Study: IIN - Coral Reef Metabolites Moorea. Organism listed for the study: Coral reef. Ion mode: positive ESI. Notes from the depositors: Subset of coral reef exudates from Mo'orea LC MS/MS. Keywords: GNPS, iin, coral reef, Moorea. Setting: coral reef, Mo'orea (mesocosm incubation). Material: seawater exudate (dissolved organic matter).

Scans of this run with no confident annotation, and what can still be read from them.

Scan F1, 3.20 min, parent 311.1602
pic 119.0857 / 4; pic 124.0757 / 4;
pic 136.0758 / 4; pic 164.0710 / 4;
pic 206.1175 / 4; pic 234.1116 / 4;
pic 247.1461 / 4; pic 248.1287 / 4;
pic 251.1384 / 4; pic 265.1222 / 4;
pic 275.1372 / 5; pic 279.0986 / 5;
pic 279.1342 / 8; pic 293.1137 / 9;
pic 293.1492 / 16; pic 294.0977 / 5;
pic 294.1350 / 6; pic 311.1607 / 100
Tentative composition C15H23N2O5+.
Assigned peaks: 119.0857 = C9H11+ | 124.0757 = C7H10NO+ | 136.0758 = C8H10NO+ | 164.0710 = C9H10NO2+ | 206.1175 = C12H16NO2+ | 248.1287 = C14H18NO3+ loss of CH5NO2 | 251.1384 = C13H19N2O3+ loss of C2H4O2 | 279.1342 = C14H19N2O4+ loss of CH4O | 293.1492 = C15H21N2O4+ loss of H2O | 311.1607 = C15H23N2O5+ (precursor)

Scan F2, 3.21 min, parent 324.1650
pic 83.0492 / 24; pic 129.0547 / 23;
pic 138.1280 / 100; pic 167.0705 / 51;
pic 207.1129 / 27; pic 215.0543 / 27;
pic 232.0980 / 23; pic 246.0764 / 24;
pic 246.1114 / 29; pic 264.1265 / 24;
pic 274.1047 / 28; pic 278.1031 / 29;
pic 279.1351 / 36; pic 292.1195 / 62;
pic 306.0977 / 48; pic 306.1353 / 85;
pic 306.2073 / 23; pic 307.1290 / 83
Tentative composition C16H23N2O5+. What was isolated is the M+1 isotope of that ion.

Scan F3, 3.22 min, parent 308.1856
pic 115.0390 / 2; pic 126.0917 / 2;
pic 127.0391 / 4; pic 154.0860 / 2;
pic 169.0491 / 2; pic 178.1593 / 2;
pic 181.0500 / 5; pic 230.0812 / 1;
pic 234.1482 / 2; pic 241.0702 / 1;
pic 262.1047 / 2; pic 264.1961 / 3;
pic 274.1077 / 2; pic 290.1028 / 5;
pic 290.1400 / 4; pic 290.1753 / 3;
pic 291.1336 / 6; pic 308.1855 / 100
Tentative composition C17H26NO4+.
Assigned peaks: 115.0390 = C5H7O3+ | 126.0917 = C7H12NO+ | 127.0391 = C6H7O3+ | 154.0860 = C8H12NO2+ | 169.0491 = C8H9O4+ | 178.1593 = C12H20N+ | 181.0500 = C9H9O4+ | 234.1482 = C14H20NO2+ loss of C3H6O2 | 264.1961 = C16H26NO2+ loss of CO2 | 290.1753 = C17H24NO3+ loss of H2O | 308.1855 = C17H26NO4+ (precursor)

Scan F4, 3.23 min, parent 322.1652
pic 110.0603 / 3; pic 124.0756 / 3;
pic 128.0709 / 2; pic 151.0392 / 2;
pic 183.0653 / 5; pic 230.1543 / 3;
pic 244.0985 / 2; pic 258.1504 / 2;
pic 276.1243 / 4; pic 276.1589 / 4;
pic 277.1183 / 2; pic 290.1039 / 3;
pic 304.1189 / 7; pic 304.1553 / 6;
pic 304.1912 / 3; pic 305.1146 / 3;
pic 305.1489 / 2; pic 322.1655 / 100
Tentative composition C17H24NO5+.
Assigned peaks: 110.0603 = C6H8NO+ | 124.0756 = C7H10NO+ | 128.0709 = C6H10NO2+ | 151.0392 = C8H7O3+ | 183.0653 = C9H11O4+ | 230.1543 = C15H20NO+ loss of C2H4O4 | 276.1243 = C15H18NO4+ loss of C2H6O | 276.1589 = C16H22NO3+ loss of CH2O2 | 304.1553 = C17H22NO4+ loss of H2O | 322.1655 = C17H24NO5+ (precursor)

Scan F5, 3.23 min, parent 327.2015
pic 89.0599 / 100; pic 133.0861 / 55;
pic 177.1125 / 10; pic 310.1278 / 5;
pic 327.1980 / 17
Tentatively heptaethylene glycol, OCCOCCOCCOCCOCCOCCOCCO or a related isomer (C14H30O8, [M+H]+).
Assigned peaks: 89.0599 = C4H9O2+ | 133.0861 = C6H13O3+ | 177.1125 = C8H17O4+ | 327.1980 = C14H31O8+ (precursor)
Candidates for C14H30O8 [M+H]+, with the chance of each: heptaethylene glycol, OCCOCCOCCOCCOCCOCCOCCO 0.14 | not listed 0.86

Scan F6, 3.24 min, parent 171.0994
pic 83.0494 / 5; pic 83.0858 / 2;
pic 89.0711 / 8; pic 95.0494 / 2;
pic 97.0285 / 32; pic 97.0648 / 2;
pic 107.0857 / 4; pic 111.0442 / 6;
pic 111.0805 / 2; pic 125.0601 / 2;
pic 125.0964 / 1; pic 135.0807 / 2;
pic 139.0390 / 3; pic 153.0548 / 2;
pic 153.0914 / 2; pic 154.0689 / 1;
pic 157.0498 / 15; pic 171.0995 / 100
Ion formula C7H16NaO3+; adduct and structure open. Another ion of the same compound would help confirm this.

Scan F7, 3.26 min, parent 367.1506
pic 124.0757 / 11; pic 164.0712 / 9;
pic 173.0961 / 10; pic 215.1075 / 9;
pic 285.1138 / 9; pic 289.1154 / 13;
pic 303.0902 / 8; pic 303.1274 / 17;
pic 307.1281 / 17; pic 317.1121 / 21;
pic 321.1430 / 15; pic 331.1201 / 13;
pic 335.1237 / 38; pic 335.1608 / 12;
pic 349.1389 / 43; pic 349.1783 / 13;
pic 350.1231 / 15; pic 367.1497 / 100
Tentative composition C17H23N2O7+.
Assigned peaks: 124.0757 = C7H10NO+ | 164.0712 = C9H10NO2+ | 173.0961 = C12H13O+ | 215.1075 = C14H15O2+ | 289.1154 = C12H19NO7+• | 307.1281 = C15H19N2O5+ loss of C2H4O2 | 335.1237 = C16H19N2O6+ loss of CH4O | 349.1389 = C17H21N2O6+ loss of H2O | 350.1231 = C17H20NO7+ loss of NH3 | 367.1497 = C17H23N2O7+ (precursor)

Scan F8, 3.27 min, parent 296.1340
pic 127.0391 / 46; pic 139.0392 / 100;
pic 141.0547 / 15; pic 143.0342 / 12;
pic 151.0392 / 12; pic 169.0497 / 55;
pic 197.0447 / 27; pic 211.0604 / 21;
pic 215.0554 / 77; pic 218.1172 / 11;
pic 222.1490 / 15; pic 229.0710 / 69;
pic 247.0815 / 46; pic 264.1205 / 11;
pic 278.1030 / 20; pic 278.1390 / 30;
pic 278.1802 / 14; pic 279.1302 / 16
Likely formula C11H18O8 ([M+NH4]+, ion C11H22NO8+).
Assigned peaks: 127.0391 = C6H7O3+ | 139.0392 = C7H7O3+ | 141.0547 = C7H9O3+ | 143.0342 = C6H7O4+ | 151.0392 = C8H7O3+ | 169.0497 = C8H9O4+ | 197.0447 = C9H9O5+ loss of C2H13NO3 | 211.0604 = C10H11O5+ loss of CH11NO3 | 215.0554 = C9H11O6+ loss of C2H11NO2 | 229.0710 = C10H13O6+ loss of CH9NO2 | 247.0815 = C10H15O7+ loss of CH7NO

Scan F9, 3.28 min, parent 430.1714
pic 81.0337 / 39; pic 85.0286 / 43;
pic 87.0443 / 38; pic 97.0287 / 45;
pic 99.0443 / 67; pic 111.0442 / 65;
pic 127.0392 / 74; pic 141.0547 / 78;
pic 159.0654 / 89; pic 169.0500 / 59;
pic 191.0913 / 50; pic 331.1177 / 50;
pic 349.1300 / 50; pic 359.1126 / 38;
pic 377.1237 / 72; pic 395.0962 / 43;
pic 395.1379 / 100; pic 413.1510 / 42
Low-mass fragments fit 169.0500 C8H9O4+, 159.0654 C7H11O4+, 141.0547 C7H9O3+, 127.0392 C6H7O3+, 111.0442 C6H7O2+, 99.0443 C5H7O2+, 97.0287 C5H5O2+, 87.0443 C4H7O2+, 85.0286 C4H5O2+, 81.0337 C5H5O+.

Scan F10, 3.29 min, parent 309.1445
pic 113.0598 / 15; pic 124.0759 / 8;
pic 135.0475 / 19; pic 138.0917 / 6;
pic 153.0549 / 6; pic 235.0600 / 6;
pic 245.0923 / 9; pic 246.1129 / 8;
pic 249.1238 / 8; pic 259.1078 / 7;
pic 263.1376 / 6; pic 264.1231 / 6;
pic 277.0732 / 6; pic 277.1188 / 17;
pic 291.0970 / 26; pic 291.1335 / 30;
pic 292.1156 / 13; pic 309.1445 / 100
Likely formula C15H20N2O5 ([M+H]+, ion C15H21N2O5+).
Assigned peaks: 113.0598 = C6H9O2+ | 124.0759 = C7H10NO+ | 138.0917 = C8H12NO+ | 153.0549 = C8H9O3+ | 235.0600 = C12H11O5+ loss of C3H10N2 | 245.0923 = C13H13N2O3+ loss of C2H8O2 | 246.1129 = C14H16NO3+ loss of CH5NO2 | 249.1238 = C13H17N2O3+ loss of C2H4O2 | 259.1078 = C14H15N2O3+ loss of CH6O2 | 264.1231 = C14H18NO4+ loss of CH3NO | 277.1188 = C14H17N2O4+ loss of CH4O | 291.1335 = C15H19N2O4+ loss of H2O | 309.1445 = C15H21N2O5+ (precursor)

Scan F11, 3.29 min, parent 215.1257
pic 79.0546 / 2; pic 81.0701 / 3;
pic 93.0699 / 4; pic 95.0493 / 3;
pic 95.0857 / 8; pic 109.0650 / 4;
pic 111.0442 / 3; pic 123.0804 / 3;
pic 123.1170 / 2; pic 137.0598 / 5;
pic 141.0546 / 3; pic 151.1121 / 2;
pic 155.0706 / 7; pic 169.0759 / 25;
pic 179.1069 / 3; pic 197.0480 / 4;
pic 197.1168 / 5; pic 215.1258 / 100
Tentative composition C9H20NaO4+. Another ion of the same compound would help confirm this.

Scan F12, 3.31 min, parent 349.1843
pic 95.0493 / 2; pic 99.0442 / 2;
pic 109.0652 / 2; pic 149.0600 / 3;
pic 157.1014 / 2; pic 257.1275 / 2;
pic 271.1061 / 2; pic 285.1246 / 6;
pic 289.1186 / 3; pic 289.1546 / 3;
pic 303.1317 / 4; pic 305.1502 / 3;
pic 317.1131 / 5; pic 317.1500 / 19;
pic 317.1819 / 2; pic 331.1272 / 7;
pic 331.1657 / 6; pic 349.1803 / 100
Low-mass fragments fit 157.1014 C12H13+, 109.0652 C7H9O+, 99.0442 C5H7O2+, 95.0493 C6H7O+.

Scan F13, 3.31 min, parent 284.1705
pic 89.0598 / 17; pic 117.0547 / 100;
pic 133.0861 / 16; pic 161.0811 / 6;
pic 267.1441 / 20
[M+NH4]+ of C11H22O7; best candidate, uncertain: COC(=O)COCCOCCOCCOCCO.
Assigned peaks: 89.0598 = C4H9O2+ | 117.0547 = C5H9O3+ | 133.0861 = C6H13O3+ | 267.1441 = C11H23O7+ loss of NH3
Candidates for C11H22O7 [M+NH4]+, with the chance of each: COC(=O)COCCOCCOCCOCCO 0.69 | not listed 0.31

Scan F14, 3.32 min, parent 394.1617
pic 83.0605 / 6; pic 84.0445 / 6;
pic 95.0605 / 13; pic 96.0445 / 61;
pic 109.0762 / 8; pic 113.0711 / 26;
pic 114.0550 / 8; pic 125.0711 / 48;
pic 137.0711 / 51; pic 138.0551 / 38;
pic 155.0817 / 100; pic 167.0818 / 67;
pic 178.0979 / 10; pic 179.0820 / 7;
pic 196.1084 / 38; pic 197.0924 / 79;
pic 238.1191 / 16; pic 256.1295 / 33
Tentative composition C18H24N3O7+.
Assigned peaks: 83.0605 = C4H7N2+ | 84.0445 = C4H6NO+ | 95.0605 = C5H7N2+ | 96.0445 = C5H6NO+ | 109.0762 = C6H9N2+ | 113.0711 = C5H9N2O+ | 114.0550 = C5H8NO2+ | 125.0711 = C6H9N2O+ | 137.0711 = C7H9N2O+ | 138.0551 = C7H8NO2+ | 155.0817 = C7H11N2O2+ | 167.0818 = C8H11N2O2+ | 178.0979 = C9H12N3O+ | 179.0820 = C9H11N2O2+ | 196.1084 = C9H14N3O2+ | 197.0924 = C9H13N2O3+ | 238.1191 = C11H16N3O3+ | 256.1295 = C11H18N3O4+

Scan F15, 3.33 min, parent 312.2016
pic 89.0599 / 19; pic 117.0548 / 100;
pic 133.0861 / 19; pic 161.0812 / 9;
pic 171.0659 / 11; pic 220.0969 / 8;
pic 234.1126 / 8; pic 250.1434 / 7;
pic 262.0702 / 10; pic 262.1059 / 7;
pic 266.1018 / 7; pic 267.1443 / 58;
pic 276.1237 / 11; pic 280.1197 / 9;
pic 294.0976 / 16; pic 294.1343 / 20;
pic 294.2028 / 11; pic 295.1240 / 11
Likely formula C13H26O7 ([M+NH4]+, ion C13H30NO7+).
Assigned peaks: 89.0599 = C4H9O2+ | 117.0548 = C5H9O3+ | 133.0861 = C6H13O3+ | 161.0812 = C7H13O4+ | 171.0659 = C8H11O4+ | 267.1443 = C11H23O7+ loss of C2H7N

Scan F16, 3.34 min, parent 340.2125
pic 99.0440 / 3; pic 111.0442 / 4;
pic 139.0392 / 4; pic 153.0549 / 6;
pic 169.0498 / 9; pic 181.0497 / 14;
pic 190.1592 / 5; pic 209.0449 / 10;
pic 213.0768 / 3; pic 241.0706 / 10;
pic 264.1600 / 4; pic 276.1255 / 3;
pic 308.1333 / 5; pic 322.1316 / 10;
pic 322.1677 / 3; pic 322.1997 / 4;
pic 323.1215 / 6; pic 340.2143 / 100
Low-mass fragments fit 169.0498 C8H9O4+, 153.0549 C8H9O3+, 139.0392 C7H7O3+, 111.0442 C6H7O2+, 99.0440 C5H7O2+.

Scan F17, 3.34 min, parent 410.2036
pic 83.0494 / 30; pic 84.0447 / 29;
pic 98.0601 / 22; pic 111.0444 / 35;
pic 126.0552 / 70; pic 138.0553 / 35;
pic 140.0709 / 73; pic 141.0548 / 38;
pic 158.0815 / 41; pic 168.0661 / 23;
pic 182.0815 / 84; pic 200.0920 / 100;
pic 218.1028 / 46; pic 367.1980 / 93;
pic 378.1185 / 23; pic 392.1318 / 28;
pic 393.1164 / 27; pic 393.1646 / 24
Candidate ion formulas, none certain: C17H32NO10+ (score 0.24, explains 84%). Precursor loses HNCO to 367.1980. Low-mass fragments fit 168.0661 C8H10NO3+, 158.0815 C7H12NO3+, 141.0548 C7H9O3+, 140.0709 C7H10NO2+, 138.0553 C7H8NO2+, 126.0552 C6H8NO2+, 111.0444 C6H7O2+, 98.0601 C5H8NO+, 84.0447 C4H6NO+, 83.0494 C5H7O+. Often a marker: 84.0447 (glutamate or glutamine fragment); isomers are possible.

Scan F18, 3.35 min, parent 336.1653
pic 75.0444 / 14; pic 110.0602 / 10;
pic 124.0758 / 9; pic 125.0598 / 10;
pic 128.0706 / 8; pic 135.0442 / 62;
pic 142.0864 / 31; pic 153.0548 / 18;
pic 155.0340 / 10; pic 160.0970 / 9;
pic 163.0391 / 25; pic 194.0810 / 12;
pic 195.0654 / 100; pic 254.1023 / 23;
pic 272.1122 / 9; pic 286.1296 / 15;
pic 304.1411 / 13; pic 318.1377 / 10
Reads as calcium adduct ion (CaC9H29N4O5Na+).

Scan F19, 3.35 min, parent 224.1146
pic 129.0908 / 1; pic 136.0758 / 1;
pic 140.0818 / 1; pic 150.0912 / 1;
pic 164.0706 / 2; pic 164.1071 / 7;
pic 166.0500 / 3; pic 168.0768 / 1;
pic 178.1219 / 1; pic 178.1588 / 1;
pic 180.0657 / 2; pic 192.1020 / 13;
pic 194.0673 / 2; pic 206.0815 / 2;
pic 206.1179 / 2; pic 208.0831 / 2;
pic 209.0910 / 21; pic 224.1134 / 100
Likely formula C9H13N5O2 ([M+H]+, ion C9H14N5O2+).

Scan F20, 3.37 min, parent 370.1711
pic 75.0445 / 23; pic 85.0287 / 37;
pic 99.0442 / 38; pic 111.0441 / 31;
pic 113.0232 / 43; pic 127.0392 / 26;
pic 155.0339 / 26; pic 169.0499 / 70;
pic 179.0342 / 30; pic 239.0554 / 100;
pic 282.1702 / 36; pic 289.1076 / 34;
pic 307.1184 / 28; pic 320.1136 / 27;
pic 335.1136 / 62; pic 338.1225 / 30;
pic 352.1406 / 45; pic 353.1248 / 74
Likely formula C14H24O10 ([M+NH4]+, ion C14H28NO10+).

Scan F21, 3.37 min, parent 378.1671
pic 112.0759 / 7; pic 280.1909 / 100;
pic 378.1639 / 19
Candidate ion formulas, none certain: C16H29NO7P+ (score 0.17, explains 92%). Precursor loses H3PO4 to 280.1909. Low-mass fragments fit 112.0759 C6H10NO+.

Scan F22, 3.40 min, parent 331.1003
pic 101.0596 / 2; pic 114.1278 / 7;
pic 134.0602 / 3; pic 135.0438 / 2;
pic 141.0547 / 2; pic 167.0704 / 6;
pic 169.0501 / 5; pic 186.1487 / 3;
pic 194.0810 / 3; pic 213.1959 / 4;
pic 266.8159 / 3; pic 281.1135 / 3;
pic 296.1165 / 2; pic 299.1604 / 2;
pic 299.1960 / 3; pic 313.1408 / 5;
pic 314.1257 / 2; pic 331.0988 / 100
Ion formula C12H20NaO9+; adduct and structure open. Another ion of the same compound would help confirm this.

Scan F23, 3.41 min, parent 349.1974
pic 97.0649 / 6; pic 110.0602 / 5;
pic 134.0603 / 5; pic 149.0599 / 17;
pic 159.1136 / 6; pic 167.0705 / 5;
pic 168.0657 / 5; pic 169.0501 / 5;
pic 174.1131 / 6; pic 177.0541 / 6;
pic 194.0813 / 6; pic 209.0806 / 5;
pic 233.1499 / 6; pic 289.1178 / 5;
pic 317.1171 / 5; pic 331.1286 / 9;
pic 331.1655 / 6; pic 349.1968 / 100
Low-mass fragments fit 174.1131 C8H16NO3+, 167.0705 C9H11O3+, 110.0602 C6H8NO+, 97.0649 C6H9O+.

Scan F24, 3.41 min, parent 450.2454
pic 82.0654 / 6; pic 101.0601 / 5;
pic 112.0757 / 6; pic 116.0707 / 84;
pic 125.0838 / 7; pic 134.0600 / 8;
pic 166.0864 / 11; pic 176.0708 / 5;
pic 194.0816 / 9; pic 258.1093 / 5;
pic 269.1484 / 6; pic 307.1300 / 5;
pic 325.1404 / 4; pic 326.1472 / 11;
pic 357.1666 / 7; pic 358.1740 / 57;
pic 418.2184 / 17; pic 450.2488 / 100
Precursor loses CH4O to 418.2184. Low-mass fragments fit 116.0707 C5H10NO2+, 112.0757 C6H10NO+, 101.0601 C5H9O2+, 82.0654 C5H8N+.

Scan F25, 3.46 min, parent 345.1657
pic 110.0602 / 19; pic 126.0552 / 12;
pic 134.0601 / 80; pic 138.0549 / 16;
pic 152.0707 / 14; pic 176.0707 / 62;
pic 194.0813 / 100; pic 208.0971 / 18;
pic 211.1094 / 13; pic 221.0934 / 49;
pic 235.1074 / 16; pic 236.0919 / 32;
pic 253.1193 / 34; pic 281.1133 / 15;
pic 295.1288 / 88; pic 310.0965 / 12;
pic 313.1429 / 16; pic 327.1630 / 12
Tentative composition C15H25N2O7+.
Assigned peaks: 110.0602 = C6H8NO+ | 126.0552 = C6H8NO2+ | 134.0601 = C8H8NO+ | 138.0549 = C7H8NO2+ | 152.0707 = C8H10NO2+ | 176.0707 = C10H10NO2+ | 194.0813 = C10H12NO3+ | 208.0971 = C11H14NO3+ | 235.1074 = C12H15N2O3+ | 236.0919 = C12H14NO4+ | 253.1193 = C12H17N2O4+ loss of C3H8O3 | 281.1133 = C13H17N2O5+ loss of C2H8O2 | 295.1288 = C14H19N2O5+ loss of CH6O2
